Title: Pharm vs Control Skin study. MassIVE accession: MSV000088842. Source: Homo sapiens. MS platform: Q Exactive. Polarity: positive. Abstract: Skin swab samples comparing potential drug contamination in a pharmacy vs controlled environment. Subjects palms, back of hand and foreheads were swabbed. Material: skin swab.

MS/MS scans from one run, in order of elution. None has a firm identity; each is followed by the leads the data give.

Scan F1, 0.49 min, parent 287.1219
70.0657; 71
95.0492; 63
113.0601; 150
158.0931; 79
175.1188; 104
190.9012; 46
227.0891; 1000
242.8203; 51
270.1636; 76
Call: Formula candidates: C16H19N2OS+, score 0.15. Small ions: 158.0931 C6H12N3O2+, 113.0601 C6H9O2+, 95.0492 C6H7O+, 70.0657 C4H8N+.

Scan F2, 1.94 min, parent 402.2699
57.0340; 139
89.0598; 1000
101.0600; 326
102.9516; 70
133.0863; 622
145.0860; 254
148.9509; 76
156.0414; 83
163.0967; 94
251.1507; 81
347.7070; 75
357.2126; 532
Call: C17H40NO9+; most likely C17H36O9 as [M+NH4]+. No structure assigned.
Assigned peaks: 57.0340 C3H5O+ | 89.0598 C4H9O2+ | 101.0600 C5H9O2+ | 133.0863 C6H13O3+ | 145.0860 C7H13O3+ | 163.0967 C7H15O4+ | 357.2126 C15H33O9+ (loss of C2H7N)

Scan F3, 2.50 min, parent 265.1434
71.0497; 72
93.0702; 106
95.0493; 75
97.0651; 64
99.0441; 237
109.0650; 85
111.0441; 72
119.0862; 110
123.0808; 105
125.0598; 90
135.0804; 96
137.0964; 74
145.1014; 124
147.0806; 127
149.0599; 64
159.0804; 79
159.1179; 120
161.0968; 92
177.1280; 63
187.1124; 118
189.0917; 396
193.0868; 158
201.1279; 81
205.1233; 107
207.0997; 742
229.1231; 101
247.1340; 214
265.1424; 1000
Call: Ion formula C15H21O4+; adduct and structure open.
Assigned peaks: 71.0497 C4H7O+ | 93.0702 C7H9+ | 95.0493 C6H7O+ | 97.0651 C6H9O+ | 99.0441 C5H7O2+ | 109.0650 C7H9O+ | 111.0441 C6H7O2+ | 119.0862 C9H11+ | 123.0808 C8H11O+ | 125.0598 C7H9O2+ | 135.0804 C9H11O+ | 137.0964 C9H13O+ | 145.1014 C11H13+ | 147.0806 C10H11O+ | 149.0599 C9H9O2+ | 159.0804 C11H11O+ | 159.1179 C12H15+ | 161.0968 C11H13O+ | 177.1280 C12H17O+ (loss of C3H4O3) | 187.1124 C13H15O+ (loss of C2H6O3) | 189.0917 C12H13O2+ (loss of C3H8O2) | 193.0868 C11H13O3+ (loss of C4H8O) | 201.1279 C14H17O+ (loss of CH2O2 + H2O) | 205.1233 C13H17O2+ (loss of C2H4O2) | 229.1231 C15H17O2+ (loss of 2 H2O) | 247.1340 C15H19O3+ (loss of H2O) | 265.1424 precursor
Ranked candidates: CC(=O)CCC1=C(C)CC2OC(=O)C(C)C2CC1=O as [M+H]+ (0.06) | 4,4-bis(2-oxopropyl)nonane-2,5,8-trione, CC(=O)CCC(=O)C(CC(C)=O)(CC(C)=O)CC(C)=O as [M+H-H2O]+ (0.06) | none of these (0.88)

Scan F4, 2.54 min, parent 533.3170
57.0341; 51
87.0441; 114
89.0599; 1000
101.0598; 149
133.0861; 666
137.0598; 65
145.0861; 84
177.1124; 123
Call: Tentatively OCCOCCOCCOCC(COCCOCCO)(COCCOCCO)COCCOCCO or a related isomer (C23H48O13, [M+H]+).
Assigned peaks: 57.0341 C3H5O+ | 87.0441 C4H7O2+ | 89.0599 C4H9O2+ | 101.0598 C5H9O2+ | 133.0861 C6H13O3+ | 137.0598 C8H9O2+ | 145.0861 C7H13O3+ | 177.1124 C8H17O4+

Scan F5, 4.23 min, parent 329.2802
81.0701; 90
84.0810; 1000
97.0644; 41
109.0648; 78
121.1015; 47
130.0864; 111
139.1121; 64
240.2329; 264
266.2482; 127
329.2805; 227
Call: Tentatively Lauroyl Lysine, CCCCCCCCCCCC(=O)NCCCCC(N)C(=O)O or a related isomer (C18H36N2O3, [M+H]+). Class: Carboxylic acids and derivatives.
Assigned peaks: 81.0701 C6H9+ | 84.0810 C5H10N+ | 97.0644 C6H9O+ | 109.0648 C7H9O+ | 121.1015 C9H13+ | 130.0864 C6H12NO2+ | 139.1121 C9H15O+ | 240.2329 C15H30NO+ (loss of C3H7NO2) | 266.2482 C17H32NO+ (loss of CH5NO2) | 329.2805 precursor
Ranked candidates for C18H36N2O3 [M+H]+: Lauroyl Lysine, CCCCCCCCCCCC(=O)NCCCCC(N)C(=O)O (0.62) | Lys-C12:0, CCCCCCCCCCCC(=O)NC(CCCCN)C(=O)O (0.10) | none of these (0.28)

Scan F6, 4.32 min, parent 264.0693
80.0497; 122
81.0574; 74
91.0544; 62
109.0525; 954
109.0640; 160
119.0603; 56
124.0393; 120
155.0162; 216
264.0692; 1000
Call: C13H14NO3S+; most likely C13H13NO3S as [M+H]+. No structure assigned. Class: Benzene and substituted derivatives.
Assigned peaks: 80.0497 C5H6N+ | 91.0544 C7H7+ | 109.0525 C6H7NO+• | 109.0640 C7H9O+ | 124.0393 C6H6NO2+ | 155.0162 C7H7O2S+ | 264.0692 precursor
Ranked candidates for C13H13NO3S [M+H]+: (3-aminophenyl) 4-methylbenzenesulfonate, Cc1ccc(S(=O)(=O)Oc2cccc(N)c2)cc1 (0.06) | N-(3-hydroxyphenyl)-4-methylbenzenesulfonamide, Cc1ccc(S(=O)(=O)Nc2cccc(O)c2)cc1 (0.04) | none of these (0.90)

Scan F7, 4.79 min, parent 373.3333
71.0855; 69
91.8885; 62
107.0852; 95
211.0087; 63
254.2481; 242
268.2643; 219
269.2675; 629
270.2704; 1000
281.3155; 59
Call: Small ions: 107.0852 C8H11+, 71.0855 C5H11+.

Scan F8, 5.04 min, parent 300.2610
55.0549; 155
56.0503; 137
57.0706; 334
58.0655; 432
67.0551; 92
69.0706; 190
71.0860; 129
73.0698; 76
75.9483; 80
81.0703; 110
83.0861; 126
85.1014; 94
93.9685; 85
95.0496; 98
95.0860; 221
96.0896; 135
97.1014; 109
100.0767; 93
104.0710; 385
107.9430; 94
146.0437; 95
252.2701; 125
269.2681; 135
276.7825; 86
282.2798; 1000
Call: Small ions: 97.1014 C7H13+, 95.0860 C7H11+, 95.0496 C6H7O+, 85.1014 C6H13+, 83.0861 C6H11+, 81.0703 C6H9+, 71.0860 C5H11+, 58.0655 C3H8N+.
